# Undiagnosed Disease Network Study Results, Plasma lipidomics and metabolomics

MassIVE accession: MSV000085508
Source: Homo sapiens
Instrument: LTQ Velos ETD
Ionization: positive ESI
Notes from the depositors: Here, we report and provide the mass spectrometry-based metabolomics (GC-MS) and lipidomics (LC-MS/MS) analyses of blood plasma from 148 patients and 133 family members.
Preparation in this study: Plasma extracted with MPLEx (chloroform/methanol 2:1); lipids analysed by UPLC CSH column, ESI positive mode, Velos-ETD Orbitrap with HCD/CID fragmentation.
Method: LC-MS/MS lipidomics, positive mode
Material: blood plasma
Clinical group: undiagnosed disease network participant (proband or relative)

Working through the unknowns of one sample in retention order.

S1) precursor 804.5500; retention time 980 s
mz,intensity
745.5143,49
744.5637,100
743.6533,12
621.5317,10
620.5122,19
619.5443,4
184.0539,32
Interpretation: Ion formula probably C44H80NNaO8P+.
Peak assignments: 620.5122 C36H72NNaO3P+

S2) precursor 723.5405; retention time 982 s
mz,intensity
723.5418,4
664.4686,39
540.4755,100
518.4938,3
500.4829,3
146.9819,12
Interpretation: A weak lead: SM 34:2;O2, C39H77N2O6P, [M+Na]+.
Peak assignments: 723.5418 C39H77N2NaO6P+ (precursor); 664.4686 C36H68NNaO6P+; 146.9819 C2H5NaO4P+

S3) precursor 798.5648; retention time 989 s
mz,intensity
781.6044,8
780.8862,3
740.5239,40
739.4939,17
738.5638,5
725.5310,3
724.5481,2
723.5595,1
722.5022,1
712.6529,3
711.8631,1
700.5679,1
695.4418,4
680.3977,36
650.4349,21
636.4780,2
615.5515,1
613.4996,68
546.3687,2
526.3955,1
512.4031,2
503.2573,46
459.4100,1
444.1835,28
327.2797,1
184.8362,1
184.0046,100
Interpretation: Ion formula probably C44H81NO9P+. A better scan would help confirm this.

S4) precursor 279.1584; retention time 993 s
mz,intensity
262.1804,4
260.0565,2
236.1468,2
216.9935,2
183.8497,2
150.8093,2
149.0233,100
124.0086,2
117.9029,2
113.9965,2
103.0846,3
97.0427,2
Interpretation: Likely formula C16H22O4 ([M+H]+, ion C16H23O4+). Class: Benzene and substituted derivatives.
Candidates for C16H22O4 [M+H]+, with the chance of each: Diisobutyl phthalate, CC(C)COC(=O)c1ccccc1C(=O)OCC(C)C, p=10%; Dibutyl phthalate, CCCCOC(=O)c1ccccc1C(=O)OCCCC, p=9%; Octyl hydrogen phthalate, CCCCCCCCOC(=O)c1ccccc1C(=O)O, p=8%; something else, p=73%
Peak assignments: 149.0233 C8H5O3+

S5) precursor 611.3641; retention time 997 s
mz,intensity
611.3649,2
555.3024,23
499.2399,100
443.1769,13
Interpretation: Ion formula probably C40H52O3P+. Class: Benzene and substituted derivatives.
Candidates for C40H51O3P [M+H]+, with the chance of each: CC(C)(C)c1ccc(OP(Oc2ccc(-c3ccccc3)cc2)Oc2ccc(C(C)(C)C)cc2C(C)(C)C)c(C(C)(C)C)c1 (in silico), p=10%; something else, p=90%
Peak assignments: 611.3649 C40H52O3P+ (precursor); 555.3024 C36H44O3P+; 499.2399 C32H36O3P+; 443.1769 C28H28O3P+

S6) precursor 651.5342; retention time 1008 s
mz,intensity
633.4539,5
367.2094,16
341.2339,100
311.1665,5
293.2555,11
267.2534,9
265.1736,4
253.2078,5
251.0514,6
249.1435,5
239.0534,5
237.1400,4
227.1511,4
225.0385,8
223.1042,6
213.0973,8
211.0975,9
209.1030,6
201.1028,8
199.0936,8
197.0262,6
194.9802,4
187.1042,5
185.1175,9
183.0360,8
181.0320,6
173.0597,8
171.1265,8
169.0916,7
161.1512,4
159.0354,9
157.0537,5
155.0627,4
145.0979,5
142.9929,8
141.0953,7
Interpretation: Composition C43H71O4+; not identified further. A better scan would help confirm this. Much of the strong signal is not assigned to this ion.

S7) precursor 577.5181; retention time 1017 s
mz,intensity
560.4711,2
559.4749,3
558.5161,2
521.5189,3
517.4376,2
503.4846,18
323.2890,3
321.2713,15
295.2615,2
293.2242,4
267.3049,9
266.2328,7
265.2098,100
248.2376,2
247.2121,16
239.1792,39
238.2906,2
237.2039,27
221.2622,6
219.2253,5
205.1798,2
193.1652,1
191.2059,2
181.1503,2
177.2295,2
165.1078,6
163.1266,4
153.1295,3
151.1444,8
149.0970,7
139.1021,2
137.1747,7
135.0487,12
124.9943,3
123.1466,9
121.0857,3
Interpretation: Ion formula probably C37H69O4+.

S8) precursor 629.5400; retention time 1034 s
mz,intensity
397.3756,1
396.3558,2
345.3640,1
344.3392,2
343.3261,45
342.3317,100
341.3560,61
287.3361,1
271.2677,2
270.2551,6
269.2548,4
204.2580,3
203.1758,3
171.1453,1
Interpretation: Ion formula probably C41H71O4+. The selected precursor is its M+2 isotope peak.

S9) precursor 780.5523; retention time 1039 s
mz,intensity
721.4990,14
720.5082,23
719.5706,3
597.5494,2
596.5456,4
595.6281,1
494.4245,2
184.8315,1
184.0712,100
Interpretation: Ion formula probably C44H79NO8P+.

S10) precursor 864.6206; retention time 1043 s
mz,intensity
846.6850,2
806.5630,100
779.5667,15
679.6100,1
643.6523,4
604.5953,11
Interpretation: Ion formula probably C46H90NO11S+.

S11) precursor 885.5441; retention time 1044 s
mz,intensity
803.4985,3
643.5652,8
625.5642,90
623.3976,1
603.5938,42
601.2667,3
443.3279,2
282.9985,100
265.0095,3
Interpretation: Likely formula C45H83O13P ([M+Na]+, ion C45H83NaO13P+). A better scan would help confirm this.
Peak assignments: 625.5642 C37H79NaO3P+; 282.9985 C9H9NaO7P+

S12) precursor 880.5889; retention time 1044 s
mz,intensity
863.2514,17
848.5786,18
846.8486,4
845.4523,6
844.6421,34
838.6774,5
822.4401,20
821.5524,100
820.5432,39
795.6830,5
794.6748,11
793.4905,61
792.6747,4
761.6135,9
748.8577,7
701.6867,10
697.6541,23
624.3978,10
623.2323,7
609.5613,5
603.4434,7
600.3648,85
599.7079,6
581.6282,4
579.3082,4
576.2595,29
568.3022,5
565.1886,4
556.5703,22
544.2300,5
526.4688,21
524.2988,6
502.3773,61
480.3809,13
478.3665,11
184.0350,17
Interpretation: Probably PI 36:2, C45H83O13P, as [M+NH4]+. A better scan would help confirm this.
Peak assignments: 821.5524 C43H82O12P+; 820.5432 C43H81O12P+•; 761.6135 C43H85O10+; 609.5613 C42H73O2+; 524.2988 C24H47NO9P+; 480.3809 C25H55NO5P+

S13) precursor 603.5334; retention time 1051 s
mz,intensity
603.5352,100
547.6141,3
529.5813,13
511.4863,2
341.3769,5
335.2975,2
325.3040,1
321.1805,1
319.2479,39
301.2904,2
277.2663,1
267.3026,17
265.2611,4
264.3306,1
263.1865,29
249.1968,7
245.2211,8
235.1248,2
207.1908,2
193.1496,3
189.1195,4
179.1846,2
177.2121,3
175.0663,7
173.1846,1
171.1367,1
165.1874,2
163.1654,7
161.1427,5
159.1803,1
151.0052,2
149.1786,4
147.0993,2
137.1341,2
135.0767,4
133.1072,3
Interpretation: Ion formula probably C39H71O4+.

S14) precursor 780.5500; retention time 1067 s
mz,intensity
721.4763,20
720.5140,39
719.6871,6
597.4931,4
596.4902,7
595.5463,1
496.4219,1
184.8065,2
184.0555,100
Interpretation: Ion formula probably C44H79NO8P+. Much of the strong signal is not assigned to this ion.

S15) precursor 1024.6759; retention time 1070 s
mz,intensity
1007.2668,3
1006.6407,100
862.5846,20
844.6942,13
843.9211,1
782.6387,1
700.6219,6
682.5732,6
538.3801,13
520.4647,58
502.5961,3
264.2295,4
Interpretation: Ion formula probably C52H98NO18+. A better scan would help confirm this.
Peak assignments: 1006.6407 C52H94O18+•; 700.6219 C45H82NO4+

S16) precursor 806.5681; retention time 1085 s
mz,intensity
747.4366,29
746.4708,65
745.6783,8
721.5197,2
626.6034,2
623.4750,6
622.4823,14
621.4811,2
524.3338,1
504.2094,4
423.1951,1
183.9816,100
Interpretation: Ion formula probably C46H81NO8P+. Much of the strong signal is not assigned to this ion.
